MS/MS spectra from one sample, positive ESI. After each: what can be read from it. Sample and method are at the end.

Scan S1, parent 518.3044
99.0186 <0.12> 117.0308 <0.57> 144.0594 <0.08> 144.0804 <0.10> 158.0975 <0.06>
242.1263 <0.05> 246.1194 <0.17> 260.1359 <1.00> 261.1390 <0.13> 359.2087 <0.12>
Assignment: Fragments with one fitting formula: 144.0804 C10H10N+, 99.0186 C3H3N2O2+. Elutes at 194 s.

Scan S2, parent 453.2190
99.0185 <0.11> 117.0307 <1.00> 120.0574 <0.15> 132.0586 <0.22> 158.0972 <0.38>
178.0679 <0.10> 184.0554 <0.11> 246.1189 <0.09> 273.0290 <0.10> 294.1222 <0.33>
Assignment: Fragments with one fitting formula: 158.0972 C11H12N+, 99.0185 C3H3N2O2+. Elutes at 197 s.

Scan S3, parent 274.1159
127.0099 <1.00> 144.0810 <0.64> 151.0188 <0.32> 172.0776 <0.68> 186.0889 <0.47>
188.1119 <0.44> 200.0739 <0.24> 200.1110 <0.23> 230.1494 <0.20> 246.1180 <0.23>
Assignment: Fragments with one fitting formula: 144.0810 C10H10N+. Elutes at 200 s.

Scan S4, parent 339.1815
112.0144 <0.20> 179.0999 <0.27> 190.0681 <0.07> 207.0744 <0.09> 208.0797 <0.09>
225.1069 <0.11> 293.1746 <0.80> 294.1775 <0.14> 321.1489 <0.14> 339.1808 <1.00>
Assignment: Tentative composition C19H23N4O2+. Elutes at 201 s.
Peaks:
  112.0144: C3H2N3O2+
  293.1746: C18H21N4+
  321.1489: C19H19N3O2+•
  339.1808: precursor

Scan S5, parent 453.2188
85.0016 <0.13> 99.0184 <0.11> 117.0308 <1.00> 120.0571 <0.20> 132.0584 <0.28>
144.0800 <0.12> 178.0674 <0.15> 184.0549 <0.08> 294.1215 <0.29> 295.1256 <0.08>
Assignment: Fragments with one fitting formula: 144.0800 C10H10N+, 99.0184 C3H3N2O2+. Elutes at 202 s.

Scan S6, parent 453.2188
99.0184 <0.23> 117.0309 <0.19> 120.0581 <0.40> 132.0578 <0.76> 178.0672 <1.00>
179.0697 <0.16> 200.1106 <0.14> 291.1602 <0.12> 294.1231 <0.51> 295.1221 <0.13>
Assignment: Fragments with one fitting formula: 99.0184 C3H3N2O2+. Elutes at 203 s.

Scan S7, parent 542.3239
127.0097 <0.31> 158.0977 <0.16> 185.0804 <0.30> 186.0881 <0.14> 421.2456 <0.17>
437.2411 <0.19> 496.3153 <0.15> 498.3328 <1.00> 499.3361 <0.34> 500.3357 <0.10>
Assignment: Neutral losses: CO2 to 498.3328, CH2O2 to 496.3153. Elutes at 204 s.

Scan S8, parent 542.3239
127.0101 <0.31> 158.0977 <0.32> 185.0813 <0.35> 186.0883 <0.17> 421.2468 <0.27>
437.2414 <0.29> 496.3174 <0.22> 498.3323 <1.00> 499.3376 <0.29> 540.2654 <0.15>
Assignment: Neutral losses: CO2 to 498.3323, CH2O2 to 496.3174. Elutes at 205 s.

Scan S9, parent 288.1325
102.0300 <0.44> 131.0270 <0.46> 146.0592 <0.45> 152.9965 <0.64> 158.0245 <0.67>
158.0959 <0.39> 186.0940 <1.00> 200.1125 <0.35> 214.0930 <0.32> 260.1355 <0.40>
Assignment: Fragments with one fitting formula: 158.0959 C11H12N+. Elutes at 207 s.

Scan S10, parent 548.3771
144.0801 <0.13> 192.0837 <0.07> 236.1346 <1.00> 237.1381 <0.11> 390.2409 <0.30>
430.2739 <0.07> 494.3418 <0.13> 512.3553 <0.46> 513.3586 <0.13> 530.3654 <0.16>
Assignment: Neutral losses: H2O to 530.3654, 2 H2O to 512.3553. Fragments with one fitting formula: 144.0801 C10H10N+. Elutes at 207 s.

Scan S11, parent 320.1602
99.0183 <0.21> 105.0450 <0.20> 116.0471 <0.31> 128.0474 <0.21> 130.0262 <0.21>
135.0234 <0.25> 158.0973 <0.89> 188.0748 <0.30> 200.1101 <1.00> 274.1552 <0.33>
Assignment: Neutral losses: CH2O2 to 274.1552. Fragments with one fitting formula: 105.0450 C6H5N2+, 99.0183 C3H3N2O2+. Elutes at 209 s.

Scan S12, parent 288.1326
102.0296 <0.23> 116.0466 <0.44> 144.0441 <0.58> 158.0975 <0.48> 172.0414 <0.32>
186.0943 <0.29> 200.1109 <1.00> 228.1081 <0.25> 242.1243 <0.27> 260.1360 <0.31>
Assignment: Neutral losses: CO to 260.1360. Elutes at 213 s.

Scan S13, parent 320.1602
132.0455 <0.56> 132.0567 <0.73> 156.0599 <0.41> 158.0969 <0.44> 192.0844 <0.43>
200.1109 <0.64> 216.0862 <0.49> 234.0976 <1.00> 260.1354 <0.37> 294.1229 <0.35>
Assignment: Fragments with one fitting formula: 158.0969 C11H12N+. Elutes at 217 s.

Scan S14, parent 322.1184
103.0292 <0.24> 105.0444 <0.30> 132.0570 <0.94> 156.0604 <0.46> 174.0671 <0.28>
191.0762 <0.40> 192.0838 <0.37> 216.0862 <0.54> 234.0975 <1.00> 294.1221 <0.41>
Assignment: Neutral losses: CO to 294.1221. Fragments with one fitting formula: 105.0444 C6H5N2+. Tentative formulas, best first: C10H20N5O5S+ (score 0.30, explains 79%). Elutes at 218 s.

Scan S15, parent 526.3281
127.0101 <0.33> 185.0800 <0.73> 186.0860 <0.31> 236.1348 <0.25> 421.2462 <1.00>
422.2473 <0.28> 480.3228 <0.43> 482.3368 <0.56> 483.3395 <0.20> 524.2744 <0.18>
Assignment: Neutral losses: CO2 to 482.3368, CH2O2 to 480.3228. Elutes at 220 s.

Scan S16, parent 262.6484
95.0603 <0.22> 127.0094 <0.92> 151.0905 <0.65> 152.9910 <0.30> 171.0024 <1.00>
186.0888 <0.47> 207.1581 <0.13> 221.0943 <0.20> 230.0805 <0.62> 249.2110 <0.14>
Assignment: No annotation. Elutes at 225 s.

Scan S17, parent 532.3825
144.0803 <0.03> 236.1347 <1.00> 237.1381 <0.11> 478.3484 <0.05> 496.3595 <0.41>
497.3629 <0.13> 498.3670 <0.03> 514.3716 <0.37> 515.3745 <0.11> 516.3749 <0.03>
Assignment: Neutral losses: H2O to 514.3716, 2 H2O to 496.3595. Elutes at 226 s.

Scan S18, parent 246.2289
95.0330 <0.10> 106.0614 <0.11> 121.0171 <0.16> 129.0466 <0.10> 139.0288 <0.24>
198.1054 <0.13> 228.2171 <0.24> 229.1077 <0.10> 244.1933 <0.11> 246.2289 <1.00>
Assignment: Neutral losses: H2O to 228.2171. Elutes at 226 s.

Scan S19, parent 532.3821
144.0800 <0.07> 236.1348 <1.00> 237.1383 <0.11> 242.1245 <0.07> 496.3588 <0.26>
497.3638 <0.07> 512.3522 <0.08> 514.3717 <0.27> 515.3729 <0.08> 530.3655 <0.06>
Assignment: Neutral losses: H2O to 514.3717, 2 H2O to 496.3588. Fragments with one fitting formula: 144.0800 C10H10N+. Elutes at 228 s.

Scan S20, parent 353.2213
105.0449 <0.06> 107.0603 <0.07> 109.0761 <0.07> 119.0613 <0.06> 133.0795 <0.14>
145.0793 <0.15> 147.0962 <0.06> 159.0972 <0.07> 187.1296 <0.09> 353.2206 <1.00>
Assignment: Tentative composition C20H30N2NaO2+. A better scan would help confirm this. Elutes at 229 s.

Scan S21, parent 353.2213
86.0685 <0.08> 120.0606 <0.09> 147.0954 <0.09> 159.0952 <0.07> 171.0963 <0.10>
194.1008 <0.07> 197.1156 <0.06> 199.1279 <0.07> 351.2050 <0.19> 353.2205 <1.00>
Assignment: Tentative composition C20H30N2NaO2+. A better scan would help confirm this. Elutes at 231 s.

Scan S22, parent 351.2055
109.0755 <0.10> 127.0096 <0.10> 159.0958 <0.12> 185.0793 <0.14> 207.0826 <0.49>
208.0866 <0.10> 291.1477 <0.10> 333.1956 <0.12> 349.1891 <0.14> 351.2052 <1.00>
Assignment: Fragments with one fitting formula: 109.0755 C6H9N2+. Elutes at 234 s.

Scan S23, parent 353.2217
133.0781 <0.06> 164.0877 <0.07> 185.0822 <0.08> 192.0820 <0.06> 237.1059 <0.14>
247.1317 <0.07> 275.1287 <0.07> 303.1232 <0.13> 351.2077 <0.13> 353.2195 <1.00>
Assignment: Tentative composition C20H30N2NaO2+. A better scan would help confirm this. Elutes at 238 s.

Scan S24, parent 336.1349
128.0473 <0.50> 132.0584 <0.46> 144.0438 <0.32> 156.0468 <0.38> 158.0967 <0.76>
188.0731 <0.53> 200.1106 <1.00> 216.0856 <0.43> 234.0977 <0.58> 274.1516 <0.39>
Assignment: Fragments with one fitting formula: 158.0967 C11H12N+. Elutes at 242 s.

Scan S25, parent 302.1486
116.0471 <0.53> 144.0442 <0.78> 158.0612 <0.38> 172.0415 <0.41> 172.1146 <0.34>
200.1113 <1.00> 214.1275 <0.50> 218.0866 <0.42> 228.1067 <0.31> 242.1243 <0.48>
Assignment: Tentative composition C14H21N3NaO3+. Elutes at 244 s.

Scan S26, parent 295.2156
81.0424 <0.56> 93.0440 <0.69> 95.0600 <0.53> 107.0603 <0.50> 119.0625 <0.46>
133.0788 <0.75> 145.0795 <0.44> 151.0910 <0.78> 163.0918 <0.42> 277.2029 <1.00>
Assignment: Fragments with one fitting formula: 107.0603 C6H7N2+, 95.0600 C5H7N2+, 93.0440 C5H5N2+. Elutes at 249 s.

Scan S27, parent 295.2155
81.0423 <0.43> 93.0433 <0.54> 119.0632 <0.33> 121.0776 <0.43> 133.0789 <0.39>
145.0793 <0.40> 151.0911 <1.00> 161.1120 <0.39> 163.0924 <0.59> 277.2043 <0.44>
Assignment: Neutral losses: H2O to 277.2043. Elutes at 251 s.

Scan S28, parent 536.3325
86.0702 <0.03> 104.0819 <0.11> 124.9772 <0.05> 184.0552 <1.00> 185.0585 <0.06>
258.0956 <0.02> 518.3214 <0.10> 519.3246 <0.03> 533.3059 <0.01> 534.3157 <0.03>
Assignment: Neutral losses: H2O to 518.3214. Fragments with one fitting formula: 104.0819 C3H10N3O+. Elutes at 254 s.

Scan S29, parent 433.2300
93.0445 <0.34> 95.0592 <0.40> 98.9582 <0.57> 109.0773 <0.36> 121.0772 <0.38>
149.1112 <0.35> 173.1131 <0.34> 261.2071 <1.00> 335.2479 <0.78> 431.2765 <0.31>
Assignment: Fragments with one fitting formula: 93.0445 C5H5N2+. Elutes at 255 s.

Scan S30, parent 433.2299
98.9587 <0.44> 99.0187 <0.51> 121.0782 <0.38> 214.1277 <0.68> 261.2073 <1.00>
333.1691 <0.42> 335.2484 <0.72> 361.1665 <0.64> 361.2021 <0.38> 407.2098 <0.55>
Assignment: Fragments with one fitting formula: 99.0187 C3H3N2O2+. Elutes at 258 s.

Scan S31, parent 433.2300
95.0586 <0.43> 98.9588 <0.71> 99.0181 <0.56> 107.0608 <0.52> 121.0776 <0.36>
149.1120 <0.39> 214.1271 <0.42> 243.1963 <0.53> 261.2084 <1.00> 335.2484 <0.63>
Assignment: Fragments with one fitting formula: 107.0608 C6H7N2+, 99.0181 C3H3N2O2+. Elutes at 258 s.

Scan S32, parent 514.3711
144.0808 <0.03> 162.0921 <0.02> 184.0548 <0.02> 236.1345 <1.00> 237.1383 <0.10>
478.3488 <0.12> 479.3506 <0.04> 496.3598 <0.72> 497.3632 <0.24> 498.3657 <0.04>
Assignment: Neutral losses: H2O to 496.3598, 2 H2O to 478.3488. Elutes at 259 s.

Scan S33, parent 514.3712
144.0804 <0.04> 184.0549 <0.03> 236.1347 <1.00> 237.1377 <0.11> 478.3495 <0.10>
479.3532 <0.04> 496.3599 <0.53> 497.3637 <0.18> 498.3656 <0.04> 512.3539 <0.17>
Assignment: Neutral losses: H2O to 496.3599, 2 H2O to 478.3495. Elutes at 260 s.

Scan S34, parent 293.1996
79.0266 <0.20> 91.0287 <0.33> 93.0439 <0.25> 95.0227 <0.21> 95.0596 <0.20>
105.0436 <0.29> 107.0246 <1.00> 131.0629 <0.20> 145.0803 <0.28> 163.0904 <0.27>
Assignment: Fragments with one fitting formula: 95.0596 C5H7N2+, 93.0439 C5H5N2+, 91.0287 C5H3N2+. Elutes at 263 s.

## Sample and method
Organism or sample type: Tricholoma murrillianum
Mass spectrometer: impact HD
Extract: methanol
Material: mushroom fruiting body tissue
Setting: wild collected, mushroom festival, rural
Dataset: Mount Pisgah Mushrooms 2019 Samples
Keywords: Mushrooms, Mount Pisgah
